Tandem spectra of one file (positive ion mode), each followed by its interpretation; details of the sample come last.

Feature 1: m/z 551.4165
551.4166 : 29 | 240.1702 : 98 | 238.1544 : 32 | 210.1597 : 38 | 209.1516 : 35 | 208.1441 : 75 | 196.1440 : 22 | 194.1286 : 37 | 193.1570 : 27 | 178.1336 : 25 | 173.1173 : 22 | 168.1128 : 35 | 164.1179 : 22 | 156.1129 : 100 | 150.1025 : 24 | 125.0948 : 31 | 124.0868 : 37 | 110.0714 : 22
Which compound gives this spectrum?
By mass alone: 168.1128 C8H14N3O+, 164.1179 C9H14N3+, 156.1129 C7H14N3O+, 150.1025 C8H12N3+, 124.0868 C6H10N3+, 110.0714 C5H8N3+. Commonly read as 110.0714 (histidine immonium), though other structures fit. Eluted at 3.9 min.

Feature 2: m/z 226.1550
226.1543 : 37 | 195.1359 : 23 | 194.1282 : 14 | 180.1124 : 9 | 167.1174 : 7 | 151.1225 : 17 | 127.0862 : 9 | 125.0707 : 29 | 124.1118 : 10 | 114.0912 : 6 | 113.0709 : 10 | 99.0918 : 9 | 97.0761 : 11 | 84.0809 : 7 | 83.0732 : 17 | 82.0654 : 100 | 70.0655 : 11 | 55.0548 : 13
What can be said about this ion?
By mass alone: 151.1225 C9H15N2+, 124.1118 C8H14N+, 113.0709 C5H9N2O+, 99.0918 C5H11N2+, 97.0761 C5H9N2+, 84.0809 C5H10N+, 82.0654 C5H8N+, 70.0655 C4H8N+, 55.0548 C4H7+. Eluted at 3.9 min.

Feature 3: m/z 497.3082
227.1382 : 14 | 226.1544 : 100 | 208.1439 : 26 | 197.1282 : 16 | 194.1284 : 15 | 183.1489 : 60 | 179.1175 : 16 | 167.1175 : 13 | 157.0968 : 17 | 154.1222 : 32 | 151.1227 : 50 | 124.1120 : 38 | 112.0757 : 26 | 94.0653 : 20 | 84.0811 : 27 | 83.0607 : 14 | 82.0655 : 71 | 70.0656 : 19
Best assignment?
By mass alone: 151.1227 C9H15N2+, 124.1120 C8H14N+, 94.0653 C6H8N+, 84.0811 C5H10N+, 83.0607 C4H7N2+, 82.0655 C5H8N+, 70.0656 C4H8N+. Commonly read as 84.0811 (lysine or pipecolate immonium), 70.0656 (proline immonium), though other structures fit. Eluted at 3.9 min.

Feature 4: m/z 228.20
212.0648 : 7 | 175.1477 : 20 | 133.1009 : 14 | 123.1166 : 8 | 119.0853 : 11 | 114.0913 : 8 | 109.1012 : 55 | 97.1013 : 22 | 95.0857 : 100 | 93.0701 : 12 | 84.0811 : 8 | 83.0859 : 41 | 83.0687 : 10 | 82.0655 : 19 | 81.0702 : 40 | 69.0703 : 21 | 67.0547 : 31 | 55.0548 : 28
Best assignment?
No annotation. Eluted at 3.9 min.

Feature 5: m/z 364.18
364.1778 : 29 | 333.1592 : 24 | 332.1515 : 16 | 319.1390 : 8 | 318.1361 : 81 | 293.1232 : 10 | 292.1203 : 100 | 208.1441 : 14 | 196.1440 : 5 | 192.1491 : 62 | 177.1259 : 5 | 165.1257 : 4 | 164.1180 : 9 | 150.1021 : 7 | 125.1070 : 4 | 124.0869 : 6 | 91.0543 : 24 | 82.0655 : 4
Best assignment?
By mass alone: 164.1180 C9H14N3+, 150.1021 C8H12N3+, 124.0869 C6H10N3+, 91.0543 C7H7+. Commonly read as 91.0543 (benzyl or tropylium), though other structures fit. Eluted at 3.9 min.

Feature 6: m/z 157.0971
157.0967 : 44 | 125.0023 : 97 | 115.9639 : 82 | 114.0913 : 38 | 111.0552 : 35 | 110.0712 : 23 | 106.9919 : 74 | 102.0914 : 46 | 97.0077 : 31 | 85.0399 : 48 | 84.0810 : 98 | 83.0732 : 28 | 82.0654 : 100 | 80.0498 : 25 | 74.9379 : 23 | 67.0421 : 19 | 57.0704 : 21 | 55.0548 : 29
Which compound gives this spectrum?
By mass alone: 111.0552 C5H7N2O+, 110.0712 C5H8N3+, 102.0914 C5H12NO+, 85.0399 C3H5N2O+, 84.0810 C5H10N+, 82.0654 C5H8N+, 80.0498 C5H6N+, 57.0704 C4H9+, 55.0548 C4H7+. Commonly read as 110.0712 (histidine immonium), 84.0810 (lysine or pipecolate immonium), though other structures fit. Eluted at 3.9 min.

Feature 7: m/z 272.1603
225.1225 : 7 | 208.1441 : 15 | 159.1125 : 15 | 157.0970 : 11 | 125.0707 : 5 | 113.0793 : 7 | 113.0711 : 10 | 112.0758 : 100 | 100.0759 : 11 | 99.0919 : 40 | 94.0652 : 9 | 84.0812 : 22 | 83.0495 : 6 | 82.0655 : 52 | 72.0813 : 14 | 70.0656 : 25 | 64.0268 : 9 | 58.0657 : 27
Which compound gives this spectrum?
By mass alone: 113.0711 C5H9N2O+, 112.0758 C6H10NO+, 100.0759 C5H10NO+, 99.0919 C5H11N2+, 94.0652 C6H8N+, 84.0812 C5H10N+, 83.0495 C5H7O+, 82.0655 C5H8N+, 72.0813 C4H10N+, 70.0656 C4H8N+, 58.0657 C3H8N+. Commonly read as 84.0812 (lysine or pipecolate immonium), 70.0656 (proline immonium), though other structures fit. Eluted at 3.9 min.

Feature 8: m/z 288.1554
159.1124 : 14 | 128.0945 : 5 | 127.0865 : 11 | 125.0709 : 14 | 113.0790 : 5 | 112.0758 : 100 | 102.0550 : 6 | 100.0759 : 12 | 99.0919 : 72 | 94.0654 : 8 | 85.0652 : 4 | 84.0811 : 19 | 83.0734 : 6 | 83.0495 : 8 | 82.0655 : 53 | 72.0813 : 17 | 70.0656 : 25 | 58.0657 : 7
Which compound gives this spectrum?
By mass alone: 112.0758 C6H10NO+, 102.0550 C4H8NO2+, 100.0759 C5H10NO+, 99.0919 C5H11N2+, 94.0654 C6H8N+, 84.0811 C5H10N+, 83.0495 C5H7O+, 82.0655 C5H8N+, 72.0813 C4H10N+, 70.0656 C4H8N+, 58.0657 C3H8N+. Commonly read as 84.0811 (lysine or pipecolate immonium), 70.0656 (proline immonium), though other structures fit. Eluted at 3.9 min.

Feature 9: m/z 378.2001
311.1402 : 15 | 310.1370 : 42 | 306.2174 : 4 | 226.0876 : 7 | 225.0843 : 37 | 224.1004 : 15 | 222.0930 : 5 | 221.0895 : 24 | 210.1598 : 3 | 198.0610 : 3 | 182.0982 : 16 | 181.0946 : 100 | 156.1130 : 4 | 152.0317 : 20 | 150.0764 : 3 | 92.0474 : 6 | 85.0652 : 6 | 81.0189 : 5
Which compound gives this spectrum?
By mass alone: 85.0652 C5H9O+. Eluted at 3.9 min.

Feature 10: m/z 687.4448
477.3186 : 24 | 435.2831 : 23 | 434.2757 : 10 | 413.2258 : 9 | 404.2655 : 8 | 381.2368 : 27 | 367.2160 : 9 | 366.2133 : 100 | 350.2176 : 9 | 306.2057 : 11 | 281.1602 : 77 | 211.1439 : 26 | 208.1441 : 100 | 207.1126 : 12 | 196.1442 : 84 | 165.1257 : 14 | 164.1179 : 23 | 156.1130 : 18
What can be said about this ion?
By mass alone: 164.1179 C9H14N3+, 156.1130 C7H14N3O+. Eluted at 3.9 min.

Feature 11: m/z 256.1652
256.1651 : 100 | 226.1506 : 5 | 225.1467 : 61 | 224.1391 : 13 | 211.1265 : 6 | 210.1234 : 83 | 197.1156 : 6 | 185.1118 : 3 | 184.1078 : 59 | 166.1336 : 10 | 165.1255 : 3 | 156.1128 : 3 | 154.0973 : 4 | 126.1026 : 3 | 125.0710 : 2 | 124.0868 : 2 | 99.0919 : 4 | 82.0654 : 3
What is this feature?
By mass alone: 166.1336 C9H16N3+, 99.0919 C5H11N2+. Eluted at 3.9 min.

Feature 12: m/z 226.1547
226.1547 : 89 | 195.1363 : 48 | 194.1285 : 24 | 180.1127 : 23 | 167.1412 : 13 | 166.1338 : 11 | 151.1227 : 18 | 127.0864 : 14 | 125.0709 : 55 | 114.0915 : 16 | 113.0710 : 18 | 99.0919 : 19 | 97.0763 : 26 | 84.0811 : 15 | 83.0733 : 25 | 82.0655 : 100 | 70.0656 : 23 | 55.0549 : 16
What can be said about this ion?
By mass alone: 166.1338 C9H16N3+, 151.1227 C9H15N2+, 114.0915 C6H12NO+, 113.0710 C5H9N2O+, 99.0919 C5H11N2+, 97.0763 C5H9N2+, 84.0811 C5H10N+, 82.0655 C5H8N+, 70.0656 C4H8N+, 55.0549 C4H7+. Commonly read as 70.0656 (proline immonium), though other structures fit. Eluted at 3.9 min.

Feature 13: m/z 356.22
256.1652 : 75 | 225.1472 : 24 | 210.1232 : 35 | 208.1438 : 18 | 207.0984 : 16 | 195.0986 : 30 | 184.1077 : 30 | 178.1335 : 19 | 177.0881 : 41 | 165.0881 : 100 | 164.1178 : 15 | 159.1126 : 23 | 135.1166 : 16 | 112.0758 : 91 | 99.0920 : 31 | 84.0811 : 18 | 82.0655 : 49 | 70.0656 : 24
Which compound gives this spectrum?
By mass alone: 164.1178 C9H14N3+, 135.1166 C10H15+, 112.0758 C6H10NO+, 99.0920 C5H11N2+, 84.0811 C5H10N+, 82.0655 C5H8N+, 70.0656 C4H8N+. Commonly read as 84.0811 (lysine or pipecolate immonium), 70.0656 (proline immonium), though other structures fit. Eluted at 3.9 min.

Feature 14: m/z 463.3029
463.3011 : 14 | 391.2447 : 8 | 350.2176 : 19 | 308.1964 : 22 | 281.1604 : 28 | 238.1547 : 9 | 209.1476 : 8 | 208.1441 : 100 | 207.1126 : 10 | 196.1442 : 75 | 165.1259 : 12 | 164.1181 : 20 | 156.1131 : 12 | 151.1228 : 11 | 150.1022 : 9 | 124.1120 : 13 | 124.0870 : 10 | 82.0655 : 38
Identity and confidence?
By mass alone: 164.1181 C9H14N3+, 156.1131 C7H14N3O+, 151.1228 C9H15N2+, 150.1022 C8H12N3+, 124.1120 C8H14N+, 124.0870 C6H10N3+, 82.0655 C5H8N+. Eluted at 3.9 min.

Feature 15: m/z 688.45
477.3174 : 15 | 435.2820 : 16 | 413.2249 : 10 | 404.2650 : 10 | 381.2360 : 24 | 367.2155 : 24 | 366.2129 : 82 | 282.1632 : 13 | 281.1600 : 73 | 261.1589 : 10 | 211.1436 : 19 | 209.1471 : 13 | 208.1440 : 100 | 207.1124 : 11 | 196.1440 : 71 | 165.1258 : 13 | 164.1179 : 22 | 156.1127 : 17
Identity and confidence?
By mass alone: 164.1179 C9H14N3+, 156.1127 C7H14N3O+. Eluted at 3.9 min.

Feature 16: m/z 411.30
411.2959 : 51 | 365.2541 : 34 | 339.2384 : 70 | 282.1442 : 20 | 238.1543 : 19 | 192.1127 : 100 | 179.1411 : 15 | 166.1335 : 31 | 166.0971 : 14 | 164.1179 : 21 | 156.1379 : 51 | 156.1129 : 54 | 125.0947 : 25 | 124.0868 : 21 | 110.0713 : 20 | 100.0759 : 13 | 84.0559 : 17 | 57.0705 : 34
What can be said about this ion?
By mass alone: 166.1335 C9H16N3+, 166.0971 C8H12N3O+, 164.1179 C9H14N3+, 156.1129 C7H14N3O+, 124.0868 C6H10N3+, 110.0713 C5H8N3+, 100.0759 C5H10NO+, 57.0705 C4H9+. Commonly read as 110.0713 (histidine immonium), though other structures fit. Eluted at 3.9 min.

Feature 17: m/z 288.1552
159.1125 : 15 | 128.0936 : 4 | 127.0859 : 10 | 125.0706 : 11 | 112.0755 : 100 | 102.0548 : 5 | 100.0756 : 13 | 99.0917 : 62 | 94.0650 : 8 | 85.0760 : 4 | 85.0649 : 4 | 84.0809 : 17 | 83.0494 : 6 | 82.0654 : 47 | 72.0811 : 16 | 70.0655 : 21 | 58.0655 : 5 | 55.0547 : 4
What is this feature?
By mass alone: 99.0917 C5H11N2+, 94.0650 C6H8N+, 84.0809 C5H10N+, 83.0494 C5H7O+, 82.0654 C5H8N+, 72.0811 C4H10N+, 70.0655 C4H8N+, 58.0655 C3H8N+. Commonly read as 84.0809 (lysine or pipecolate immonium), 70.0655 (proline immonium), though other structures fit. Eluted at 3.9 min.

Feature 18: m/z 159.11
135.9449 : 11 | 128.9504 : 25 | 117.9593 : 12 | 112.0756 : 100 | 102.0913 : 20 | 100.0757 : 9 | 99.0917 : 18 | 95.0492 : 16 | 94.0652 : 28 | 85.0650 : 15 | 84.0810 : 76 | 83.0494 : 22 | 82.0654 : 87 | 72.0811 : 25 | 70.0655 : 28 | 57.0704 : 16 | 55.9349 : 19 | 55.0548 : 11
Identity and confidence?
Unassigned. Eluted at 3.9 min.

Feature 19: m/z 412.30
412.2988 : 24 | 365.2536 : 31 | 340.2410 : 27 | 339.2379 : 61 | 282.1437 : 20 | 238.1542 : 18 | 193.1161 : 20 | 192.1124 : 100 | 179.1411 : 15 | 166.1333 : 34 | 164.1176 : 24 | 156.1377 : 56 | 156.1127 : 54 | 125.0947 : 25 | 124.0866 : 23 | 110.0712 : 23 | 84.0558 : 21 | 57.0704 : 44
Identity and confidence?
By mass alone: 166.1333 C9H16N3+, 156.1127 C7H14N3O+, 124.0866 C6H10N3+, 110.0712 C5H8N3+, 84.0558 C3H6N3+, 57.0704 C4H9+. Commonly read as 110.0712 (histidine immonium), though other structures fit. Eluted at 3.9 min.

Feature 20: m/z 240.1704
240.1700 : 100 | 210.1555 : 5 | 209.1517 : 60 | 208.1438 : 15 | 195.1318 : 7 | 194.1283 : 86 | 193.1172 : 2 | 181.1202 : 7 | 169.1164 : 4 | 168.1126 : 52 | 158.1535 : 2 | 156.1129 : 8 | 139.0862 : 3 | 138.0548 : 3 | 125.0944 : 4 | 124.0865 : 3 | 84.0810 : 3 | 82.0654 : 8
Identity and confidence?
By mass alone: 168.1126 C8H14N3O+, 156.1129 C7H14N3O+, 82.0654 C5H8N+. Eluted at 4.0 min.

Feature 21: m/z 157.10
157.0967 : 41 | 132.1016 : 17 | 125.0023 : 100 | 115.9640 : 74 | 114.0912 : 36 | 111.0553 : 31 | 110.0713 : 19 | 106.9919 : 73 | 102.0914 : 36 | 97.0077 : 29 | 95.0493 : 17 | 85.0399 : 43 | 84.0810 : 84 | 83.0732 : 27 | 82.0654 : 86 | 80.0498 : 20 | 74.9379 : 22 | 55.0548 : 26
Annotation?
By mass alone: 55.0548 C4H7+. Eluted at 4.0 min.

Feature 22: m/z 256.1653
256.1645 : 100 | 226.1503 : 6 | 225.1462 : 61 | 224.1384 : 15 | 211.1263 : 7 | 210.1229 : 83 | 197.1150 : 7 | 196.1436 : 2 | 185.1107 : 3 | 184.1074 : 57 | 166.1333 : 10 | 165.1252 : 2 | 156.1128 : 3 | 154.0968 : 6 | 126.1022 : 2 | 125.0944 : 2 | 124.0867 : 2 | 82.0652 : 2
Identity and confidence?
No annotation. Eluted at 4.0 min.

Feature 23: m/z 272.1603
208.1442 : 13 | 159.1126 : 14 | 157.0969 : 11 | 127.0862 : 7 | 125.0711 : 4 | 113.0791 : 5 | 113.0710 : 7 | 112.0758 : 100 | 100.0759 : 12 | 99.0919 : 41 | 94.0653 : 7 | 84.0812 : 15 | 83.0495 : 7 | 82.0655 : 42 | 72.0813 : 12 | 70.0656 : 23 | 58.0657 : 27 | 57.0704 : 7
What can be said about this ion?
By mass alone: 113.0710 C5H9N2O+, 112.0758 C6H10NO+, 100.0759 C5H10NO+, 99.0919 C5H11N2+, 94.0653 C6H8N+, 84.0812 C5H10N+, 83.0495 C5H7O+, 82.0655 C5H8N+, 72.0813 C4H10N+, 70.0656 C4H8N+, 58.0657 C3H8N+, 57.0704 C4H9+. Commonly read as 84.0812 (lysine or pipecolate immonium), 70.0656 (proline immonium), though other structures fit. Eluted at 4.0 min.

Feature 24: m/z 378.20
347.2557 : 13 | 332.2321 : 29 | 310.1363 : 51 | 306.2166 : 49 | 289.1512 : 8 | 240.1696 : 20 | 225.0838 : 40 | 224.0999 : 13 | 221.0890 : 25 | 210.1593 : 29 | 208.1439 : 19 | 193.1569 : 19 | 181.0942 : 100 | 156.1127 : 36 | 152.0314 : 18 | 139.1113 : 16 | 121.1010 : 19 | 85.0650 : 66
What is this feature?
By mass alone: 156.1127 C7H14N3O+, 121.1010 C9H13+, 85.0650 C5H9O+. Eluted at 4.0 min.

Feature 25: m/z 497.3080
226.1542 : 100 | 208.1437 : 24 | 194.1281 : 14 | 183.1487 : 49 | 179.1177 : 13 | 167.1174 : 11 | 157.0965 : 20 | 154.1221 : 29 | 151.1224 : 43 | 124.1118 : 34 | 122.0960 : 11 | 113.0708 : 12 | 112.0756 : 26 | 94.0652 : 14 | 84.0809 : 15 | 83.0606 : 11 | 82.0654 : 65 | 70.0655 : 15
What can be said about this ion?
By mass alone: 124.1118 C8H14N+, 122.0960 C8H12N+, 113.0708 C5H9N2O+, 94.0652 C6H8N+, 84.0809 C5H10N+, 83.0606 C4H7N2+, 82.0654 C5H8N+, 70.0655 C4H8N+. Commonly read as 84.0809 (lysine or pipecolate immonium), though other structures fit. Eluted at 4.0 min.

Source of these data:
Organism or sample type: Euphorbiaceae
MS platform: Q-Exactive Plus
Preparation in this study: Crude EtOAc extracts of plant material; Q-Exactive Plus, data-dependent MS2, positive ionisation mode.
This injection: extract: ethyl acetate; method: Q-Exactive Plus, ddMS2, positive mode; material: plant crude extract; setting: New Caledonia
Title: New Caledonian Euphorbiaceae part1
